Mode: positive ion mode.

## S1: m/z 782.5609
723.5250  100 C40H77NaO7P+ loss of C2H5NO
641.6673  22
599.5946  17 C38H79O4+
184.0541  9
724.2820  5
640.7646  3
577.6002  1
-> Best ion formula, uncertain: C42H82NNaO8P+. Likely class: Glycerophospholipids. tR 3404 s.

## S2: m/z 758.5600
698.5801  100
184.0273  94
699.5288  57
617.6270  26
697.6656  11
574.5483  11 C36H73NNaO2+
575.5328  8 C36H72NaO3+
660.6201  5
740.7518  4
503.1758  4
659.6742  4
700.3887  4
294.3003  4
281.0559  3
429.1091  3
573.5588  3
502.5025  2
739.7974  2
552.5671  1
489.3253  1
633.7041  1
638.6909  1
496.3759  1
634.6100  1
637.6445  1
635.6047  1
-> A weak lead: PC O-32:0;O, C40H82NO8P, [M+Na]+. This ion alone may not settle the call. tR 3405 s.

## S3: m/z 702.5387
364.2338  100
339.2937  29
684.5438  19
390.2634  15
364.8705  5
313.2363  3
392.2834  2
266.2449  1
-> Best ion formula, uncertain: C39H77NO7P+. A better scan would help confirm this. tR 3408 s.

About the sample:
Organism or sample type: Mus musculus
Instrument: LTQ Orbitrap Velos
This injection: material: lung; time: 2 days; treatment: mock infection (PBS); method: lipidomics LC-MS/MS positive mode, LTQ Orbitrap Velos
Dataset: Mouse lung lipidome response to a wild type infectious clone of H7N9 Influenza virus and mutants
